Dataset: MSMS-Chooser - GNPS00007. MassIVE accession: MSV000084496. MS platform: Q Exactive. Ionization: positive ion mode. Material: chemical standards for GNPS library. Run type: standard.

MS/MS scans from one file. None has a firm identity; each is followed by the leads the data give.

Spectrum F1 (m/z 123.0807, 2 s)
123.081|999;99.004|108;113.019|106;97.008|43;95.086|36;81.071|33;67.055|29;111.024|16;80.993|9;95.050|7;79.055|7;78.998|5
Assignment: Likely formula C8H10O ([M+H]+, ion C8H11O+).

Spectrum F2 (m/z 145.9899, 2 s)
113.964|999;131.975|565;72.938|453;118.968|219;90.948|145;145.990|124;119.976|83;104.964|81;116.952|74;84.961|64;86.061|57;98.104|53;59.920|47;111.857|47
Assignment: Likely inorganic or metal-containing ion.

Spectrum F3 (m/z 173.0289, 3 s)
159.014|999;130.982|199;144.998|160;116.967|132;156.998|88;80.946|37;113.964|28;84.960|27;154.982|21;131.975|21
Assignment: Likely magnesium adduct ion: MgC4H6N4ONa+.

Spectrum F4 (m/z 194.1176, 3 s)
194.118|999 (C11H16NO2+ (precursor));135.044|487 (C8H7O2+ loss of C3H9N);84.960|232;58.066|141 (C3H8N+ loss of C8H8O2);102.971|39;107.050|22 (C7H7O+ loss of C4H9NO);180.984|22;188.925|18;167.071|16;120.981|16;135.081|12;102.974|11;72.936|11;83.999|10
Assignment: [M]+ of C11H16NO2; best candidate, uncertain: (4-carboxyphenyl)methyl-trimethylazanium, C[N+](C)(C)Cc1ccc(C(=O)O)cc1.
Ranked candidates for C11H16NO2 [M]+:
  (4-carboxyphenyl)methyl-trimethylazanium, C[N+](C)(C)Cc1ccc(C(=O)O)cc1: 53%
  (3-carboxyphenyl)methyl-trimethylazanium, C[N+](C)(C)Cc1cccc(C(=O)O)c1: 5%
  not listed: 42%

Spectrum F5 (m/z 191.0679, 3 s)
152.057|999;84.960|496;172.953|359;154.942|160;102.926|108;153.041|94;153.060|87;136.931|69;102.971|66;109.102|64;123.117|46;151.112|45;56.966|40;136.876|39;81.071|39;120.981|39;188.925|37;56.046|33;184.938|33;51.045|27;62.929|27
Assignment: Ion formula probably C9H12NaO3+. Another ion of the same compound would help confirm this. Much of the strong signal is not assigned to this ion.

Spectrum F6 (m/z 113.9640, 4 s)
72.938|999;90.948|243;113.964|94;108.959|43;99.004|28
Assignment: Likely iron adduct ion: FeC2H4NO+.

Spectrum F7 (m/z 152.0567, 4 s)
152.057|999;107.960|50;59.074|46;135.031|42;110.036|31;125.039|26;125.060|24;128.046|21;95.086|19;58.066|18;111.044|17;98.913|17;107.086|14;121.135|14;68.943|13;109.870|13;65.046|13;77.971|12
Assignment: Ion formula probably C5H6N5O+.

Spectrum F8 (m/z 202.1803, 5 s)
202.181|999 (C11H24NO2+ (precursor));102.092|460 (C5H12NO+ loss of C6H12O);152.057|230;62.061|148 (C2H8NO+ loss of C9H16O);172.953|73;190.963|34;84.960|32;154.942|27;85.065|24 (C5H9O+ loss of C6H15NO);123.117|18;102.926|16;146.118|14;145.050|12;81.071|12;153.060|12;84.081|11;136.931|10;154.933|10;191.861|10;86.097|10;189.008|9;67.055|9
Assignment: [M+H]+ of C11H23NO2; best candidate, uncertain: 4-Hydroxy-1-(2-hydroxyethyl)-2,2,6,6-tetramethylpiperidine, CC1(C)CC(O)CC(C)(C)N1CCO. The call may need more than this one scan.
Ranked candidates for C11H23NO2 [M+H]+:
  4-Hydroxy-1-(2-hydroxyethyl)-2,2,6,6-tetramethylpiperidine, CC1(C)CC(O)CC(C)(C)N1CCO: 54%
  1-(2-hydroxyethyl)-2,2,5,6-tetramethylpiperidin-4-ol, CC1C(O)CC(C)(C)N(CCO)C1C: 3%
  1-(2-hydroxyethyl)-2,2,5,5-tetramethylpiperidin-4-ol, CC1(C)CN(CCO)C(C)(C)CC1O: 3%
  not listed: 40%

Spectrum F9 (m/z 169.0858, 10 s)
109.065|999 (C7H9O+ loss of C2H4O2);123.081|420 (C8H11O+ loss of CH2O2);81.071|318 (C6H9+ loss of C3H4O3);169.086|232 (C9H13O3+ (precursor));111.045|196 (C6H7O2+ loss of C3H6O);84.960|115;130.982|95;127.076|92 (C7H11O2+ loss of C2H2O);154.942|84;159.013|81;56.966|80;116.967|79;144.998|74;141.092|42 (C8H13O2+ loss of CO);151.076|40 (C9H11O2+ loss of H2O);90.972|33;70.981|31;136.974|27;127.955|27;74.930|26;58.952|25;58.016|24;61.083|23
Assignment: Likely formula C9H12O3 ([M+H]+, ion C9H13O3+).
Ranked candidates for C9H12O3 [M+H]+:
  3-methyl-2-(3-oxobutyl)-2H-furan-5-one, CC(=O)CCC1OC(=O)C=C1C: 18%
  3,5-dimethyl-5-(2-oxopropyl)furan-2-one, CC(=O)CC1(C)C=C(C)C(=O)O1: 14%
  CC(=O)CCC1=C(C)COC1=O (in silico): 7%
  CC(=O)CC1OC(=O)C(C)=C1C (in silico): 3%
  not listed: 58%

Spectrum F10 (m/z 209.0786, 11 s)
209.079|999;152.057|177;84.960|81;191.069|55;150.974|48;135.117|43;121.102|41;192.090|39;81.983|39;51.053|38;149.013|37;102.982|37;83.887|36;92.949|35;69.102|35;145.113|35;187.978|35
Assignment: Ion formula probably C9H14NaO4+. The call may need more than this one scan.

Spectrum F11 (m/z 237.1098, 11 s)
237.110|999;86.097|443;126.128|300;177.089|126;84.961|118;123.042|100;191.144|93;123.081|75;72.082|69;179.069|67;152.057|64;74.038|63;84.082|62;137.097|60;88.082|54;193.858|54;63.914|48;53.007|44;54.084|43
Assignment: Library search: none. Formula: undetermined. Precursor loses C2H4O2 to 177.089. Low-mass fragments fit 137.097 C9H13O+, 123.081 C8H11O+, 72.082 C4H10N+.

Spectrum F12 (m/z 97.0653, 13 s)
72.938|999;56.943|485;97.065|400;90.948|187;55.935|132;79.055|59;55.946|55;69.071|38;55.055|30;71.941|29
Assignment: Ion formula probably C6H9O+. The call may need more than this one scan. Much of the strong signal is not assigned to this ion.

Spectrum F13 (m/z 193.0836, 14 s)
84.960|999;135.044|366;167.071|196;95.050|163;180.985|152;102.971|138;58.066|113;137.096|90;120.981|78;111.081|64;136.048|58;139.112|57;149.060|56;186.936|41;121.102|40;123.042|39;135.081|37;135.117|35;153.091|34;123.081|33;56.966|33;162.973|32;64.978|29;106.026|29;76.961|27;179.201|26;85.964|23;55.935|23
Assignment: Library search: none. Formula: undetermined. Low-mass fragments fit 137.096 C9H13O+, 111.081 C7H11O+, 95.050 C6H7O+, 58.066 C3H8N+.

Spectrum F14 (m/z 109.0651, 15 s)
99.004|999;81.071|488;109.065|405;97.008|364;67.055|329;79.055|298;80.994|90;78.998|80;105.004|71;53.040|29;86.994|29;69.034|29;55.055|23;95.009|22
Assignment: The ion is C7H9O+.

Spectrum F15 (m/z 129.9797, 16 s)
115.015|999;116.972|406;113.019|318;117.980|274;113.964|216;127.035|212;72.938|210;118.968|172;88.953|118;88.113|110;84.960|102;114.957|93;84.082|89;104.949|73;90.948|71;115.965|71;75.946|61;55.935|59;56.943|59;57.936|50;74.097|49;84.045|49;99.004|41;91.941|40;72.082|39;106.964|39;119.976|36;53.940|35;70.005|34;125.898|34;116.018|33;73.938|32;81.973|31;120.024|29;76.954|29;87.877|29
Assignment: Likely inorganic or metal-containing ion.

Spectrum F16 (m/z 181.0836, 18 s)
123.042|999 (C5H8NaO2+ loss of C3H6O);181.084|552 (C8H14NaO3+ (precursor));84.960|176;159.013|164;123.081|124 (C8H11O+ loss of H3NaO2);149.024|97;158.018|73;163.040|51;102.971|47;135.081|44;93.071|33;172.135|31;135.117|29;144.187|29;139.076|29;133.101|28;136.004|27;83.974|25;97.065|22;55.002|20
Assignment: Ion formula probably C8H14NaO3+.
Ranked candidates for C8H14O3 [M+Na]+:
  1-hydroxypropyl 2-methylbut-2-enoate, CC=C(C)C(=O)OC(O)CC: 27%
  4-hydroxy-4-methylheptane-2,6-dione, CC(=O)CC(C)(O)CC(C)=O: 9%
  1-hydroxypropyl 3-methylbut-2-enoate, CCC(O)OC(=O)C=C(C)C: 7%
  6-hydroxy-6-methylheptane-2,4-dione, CC(=O)CC(=O)CC(C)(C)O: 6%
  not listed: 51%

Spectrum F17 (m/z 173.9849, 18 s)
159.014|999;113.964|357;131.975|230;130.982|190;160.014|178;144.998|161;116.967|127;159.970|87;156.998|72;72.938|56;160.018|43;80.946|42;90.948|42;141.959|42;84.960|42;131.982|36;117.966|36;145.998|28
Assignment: Likely inorganic or metal-containing ion.
